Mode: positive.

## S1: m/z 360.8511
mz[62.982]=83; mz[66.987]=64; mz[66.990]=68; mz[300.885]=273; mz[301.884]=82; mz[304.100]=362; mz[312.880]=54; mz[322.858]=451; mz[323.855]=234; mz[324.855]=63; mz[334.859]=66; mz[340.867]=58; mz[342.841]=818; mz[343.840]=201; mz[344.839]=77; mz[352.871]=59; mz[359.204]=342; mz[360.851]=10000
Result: Likely inorganic or metal-containing ion. tR 2604 s.

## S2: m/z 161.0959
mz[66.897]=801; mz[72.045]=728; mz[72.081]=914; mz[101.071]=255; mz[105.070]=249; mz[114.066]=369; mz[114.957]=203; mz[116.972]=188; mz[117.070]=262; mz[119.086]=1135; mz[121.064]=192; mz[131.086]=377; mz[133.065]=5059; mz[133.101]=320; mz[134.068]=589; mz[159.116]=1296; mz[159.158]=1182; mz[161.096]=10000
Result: Best ion formula, uncertain: C11H13O+. May be an in-source fragment. tR 2617 s.
Peaks:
- 161.096 C11H13O+ (precursor)
- 133.101 C10H13+ (loss of CO)
- 133.065 C9H9O+ (loss of C2H4)
- 131.086 C10H11+ (loss of CH2O)
- 119.086 C9H11+ (loss of C2H2O)
- 117.070 C9H9+ (loss of C2H4O)
- 105.070 C8H9+ (loss of C3H4O)

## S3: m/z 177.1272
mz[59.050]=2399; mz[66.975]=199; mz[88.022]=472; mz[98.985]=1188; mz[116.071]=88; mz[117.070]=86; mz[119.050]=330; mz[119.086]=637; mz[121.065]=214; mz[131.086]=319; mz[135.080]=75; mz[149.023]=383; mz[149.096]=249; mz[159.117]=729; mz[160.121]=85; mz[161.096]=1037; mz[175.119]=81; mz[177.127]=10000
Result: Likely formula C12H16O ([M+H]+, ion C12H17O+). tR 2620 s.
Peaks:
- 177.127 C12H17O+ (precursor)
- 161.096 C11H13O+ (loss of CH4)
- 159.117 C12H15+ (loss of H2O)
- 149.096 C10H13O+ (loss of C2H4)
- 131.086 C10H11+ (loss of C2H6O)
- 121.065 C8H9O+ (loss of C4H8)
- 119.086 C9H11+ (loss of C3H6O)
- 119.050 C8H7O+ (loss of C4H10)
- 59.050 C3H7O+ (loss of C9H10)

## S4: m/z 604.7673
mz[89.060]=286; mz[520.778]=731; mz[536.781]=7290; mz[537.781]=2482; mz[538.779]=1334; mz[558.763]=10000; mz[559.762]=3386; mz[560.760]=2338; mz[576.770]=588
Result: Likely inorganic or metal-containing ion. tR 2620 s.

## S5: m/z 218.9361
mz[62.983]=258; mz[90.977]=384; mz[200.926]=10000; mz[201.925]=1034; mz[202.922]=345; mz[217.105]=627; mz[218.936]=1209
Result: Likely inorganic or metal-containing ion. tR 2625 s.

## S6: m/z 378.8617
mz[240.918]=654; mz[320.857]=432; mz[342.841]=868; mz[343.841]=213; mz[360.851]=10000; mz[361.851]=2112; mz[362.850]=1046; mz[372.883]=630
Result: Likely inorganic or metal-containing ion. tR 2628 s.

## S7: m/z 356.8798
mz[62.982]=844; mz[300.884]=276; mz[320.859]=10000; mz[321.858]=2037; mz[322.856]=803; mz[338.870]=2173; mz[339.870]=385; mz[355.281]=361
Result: Likely inorganic or metal-containing ion. tR 2630 s.

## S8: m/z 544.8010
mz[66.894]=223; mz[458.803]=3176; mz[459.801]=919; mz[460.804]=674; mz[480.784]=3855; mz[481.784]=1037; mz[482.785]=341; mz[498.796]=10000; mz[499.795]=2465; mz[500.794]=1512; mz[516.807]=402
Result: Likely inorganic or metal-containing ion. tR 2630 s.

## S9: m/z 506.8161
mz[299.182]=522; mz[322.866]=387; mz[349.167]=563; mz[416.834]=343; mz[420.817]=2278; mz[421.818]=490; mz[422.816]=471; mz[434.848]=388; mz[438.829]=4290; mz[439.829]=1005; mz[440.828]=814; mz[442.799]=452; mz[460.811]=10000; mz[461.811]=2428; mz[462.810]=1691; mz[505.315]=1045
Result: Likely inorganic or metal-containing ion. tR 2633 s.

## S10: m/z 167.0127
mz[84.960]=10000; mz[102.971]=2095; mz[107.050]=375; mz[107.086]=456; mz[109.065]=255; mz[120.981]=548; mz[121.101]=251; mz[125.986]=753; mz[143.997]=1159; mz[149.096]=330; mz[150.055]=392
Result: Likely inorganic or metal-containing ion. tR 2635 s.

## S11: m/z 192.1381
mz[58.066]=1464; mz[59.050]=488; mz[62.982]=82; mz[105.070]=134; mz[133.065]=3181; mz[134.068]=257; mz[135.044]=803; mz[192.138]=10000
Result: Likely formula C12H17NO ([M+H]+, ion C12H18NO+). tR 2638 s.
Peaks:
- 192.138 C12H18NO+ (precursor)
- 133.065 C9H9O+ (loss of C3H9N)
- 105.070 C8H9+ (loss of C4H9NO)
- 59.050 C3H7O+ (loss of C9H11N)
- 58.066 C3H8N+ (loss of C9H10O)

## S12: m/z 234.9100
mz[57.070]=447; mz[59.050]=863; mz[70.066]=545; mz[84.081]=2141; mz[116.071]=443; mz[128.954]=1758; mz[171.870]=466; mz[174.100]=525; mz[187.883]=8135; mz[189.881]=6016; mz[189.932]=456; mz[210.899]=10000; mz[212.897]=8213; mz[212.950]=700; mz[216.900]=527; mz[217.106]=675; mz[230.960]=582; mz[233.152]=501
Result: Likely inorganic or metal-containing ion. tR 2638 s.

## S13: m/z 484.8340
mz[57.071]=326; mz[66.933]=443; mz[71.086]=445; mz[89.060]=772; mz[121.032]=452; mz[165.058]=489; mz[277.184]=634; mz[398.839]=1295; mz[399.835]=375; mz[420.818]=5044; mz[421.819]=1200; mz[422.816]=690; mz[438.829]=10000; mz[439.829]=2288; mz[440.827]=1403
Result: Likely inorganic or metal-containing ion. tR 2641 s.

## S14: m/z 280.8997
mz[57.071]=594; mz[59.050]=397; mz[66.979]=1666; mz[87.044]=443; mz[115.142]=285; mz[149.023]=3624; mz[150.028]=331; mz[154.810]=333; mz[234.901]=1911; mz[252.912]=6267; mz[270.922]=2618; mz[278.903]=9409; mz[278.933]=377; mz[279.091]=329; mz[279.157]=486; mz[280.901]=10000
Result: Likely inorganic or metal-containing ion. tR 2643 s.

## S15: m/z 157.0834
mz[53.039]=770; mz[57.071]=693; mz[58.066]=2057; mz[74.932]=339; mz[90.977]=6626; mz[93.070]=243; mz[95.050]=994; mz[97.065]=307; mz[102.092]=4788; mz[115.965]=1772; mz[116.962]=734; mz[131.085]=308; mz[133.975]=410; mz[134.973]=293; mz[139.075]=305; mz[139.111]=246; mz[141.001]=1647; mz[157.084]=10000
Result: Best ion formula, uncertain: C6H14NaO3+. This spectrum alone may not be enough to confirm it. Some main peaks are unassigned, so the spectrum may be mixed. tR 2646 s.

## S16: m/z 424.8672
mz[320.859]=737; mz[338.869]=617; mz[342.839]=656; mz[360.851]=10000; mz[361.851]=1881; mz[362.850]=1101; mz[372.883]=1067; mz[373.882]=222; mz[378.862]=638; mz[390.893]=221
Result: Likely inorganic or metal-containing ion. tR 2648 s.

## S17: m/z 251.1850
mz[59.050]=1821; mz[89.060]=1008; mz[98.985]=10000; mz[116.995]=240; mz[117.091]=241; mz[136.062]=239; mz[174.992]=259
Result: Ion formula C12H27O5+; adduct and structure open. Some main peaks are unassigned, so the spectrum may be mixed. tR 2651 s.

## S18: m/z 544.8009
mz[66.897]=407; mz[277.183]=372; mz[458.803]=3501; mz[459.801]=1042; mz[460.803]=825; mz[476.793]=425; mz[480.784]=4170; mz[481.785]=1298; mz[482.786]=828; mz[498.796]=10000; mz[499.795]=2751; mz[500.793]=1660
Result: Likely inorganic or metal-containing ion. tR 2656 s.

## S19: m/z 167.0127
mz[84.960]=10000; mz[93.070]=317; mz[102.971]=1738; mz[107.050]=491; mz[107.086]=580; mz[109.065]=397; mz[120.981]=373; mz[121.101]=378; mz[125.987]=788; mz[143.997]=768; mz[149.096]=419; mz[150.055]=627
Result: Likely inorganic or metal-containing ion. tR 2661 s.

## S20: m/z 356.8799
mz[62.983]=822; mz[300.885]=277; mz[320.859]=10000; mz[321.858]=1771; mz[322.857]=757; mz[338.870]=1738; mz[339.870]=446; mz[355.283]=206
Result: Likely inorganic or metal-containing ion. tR 2669 s.

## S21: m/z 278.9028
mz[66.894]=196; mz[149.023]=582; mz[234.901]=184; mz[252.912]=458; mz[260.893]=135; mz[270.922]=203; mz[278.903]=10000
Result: Likely inorganic or metal-containing ion. tR 2669 s.

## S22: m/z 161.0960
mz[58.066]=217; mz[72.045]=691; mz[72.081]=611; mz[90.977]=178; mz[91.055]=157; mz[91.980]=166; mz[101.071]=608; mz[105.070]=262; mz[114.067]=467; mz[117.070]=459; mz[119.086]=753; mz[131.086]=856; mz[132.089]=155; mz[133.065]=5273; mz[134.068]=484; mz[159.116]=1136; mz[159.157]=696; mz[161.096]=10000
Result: Best ion formula, uncertain: C11H13O+. May be an in-source fragment. tR 2669 s.
Peaks:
- 161.096 C11H13O+ (precursor)
- 133.065 C9H9O+ (loss of C2H4)
- 131.086 C10H11+ (loss of CH2O)
- 119.086 C9H11+ (loss of C2H2O)
- 117.070 C9H9+ (loss of C2H4O)
- 105.070 C8H9+ (loss of C3H4O)

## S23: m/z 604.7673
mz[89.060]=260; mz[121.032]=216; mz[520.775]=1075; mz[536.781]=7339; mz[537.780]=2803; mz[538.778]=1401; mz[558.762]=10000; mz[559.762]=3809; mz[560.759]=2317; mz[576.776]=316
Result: Likely inorganic or metal-containing ion. tR 2672 s.

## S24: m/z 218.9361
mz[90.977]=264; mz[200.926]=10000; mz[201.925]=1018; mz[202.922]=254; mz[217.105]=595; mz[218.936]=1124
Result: Likely inorganic or metal-containing ion. tR 2677 s.

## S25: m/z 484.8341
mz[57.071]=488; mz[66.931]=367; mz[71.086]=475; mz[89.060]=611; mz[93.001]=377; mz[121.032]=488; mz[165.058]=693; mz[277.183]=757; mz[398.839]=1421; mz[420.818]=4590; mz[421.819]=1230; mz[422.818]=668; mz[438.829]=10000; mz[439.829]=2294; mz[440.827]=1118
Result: Likely inorganic or metal-containing ion. tR 2679 s.

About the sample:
Organism or sample type: Thalassiosira weissflogii
Instrument: Q Exactive Plus
Study design: A mannose-rich polymer (slime) from the diatom Thalassiosira weissflogii was partly hydrolyzed with mild acid or hydrogen peroxide and compared with an untreated control. The aim is to characterise the polysaccharide by its sugar fragments using HILIC LC-MS/MS.
This injection: treatment: hydrogen peroxide hydrolysis (3% H2O2, 50 C, 8 h); material: mannose-rich polymer (slime)
Project: Cut slime Mannose partlial hydrolysis 1-10dilution LC-MS HILIC Orbitrap pos+neg MSMStop5
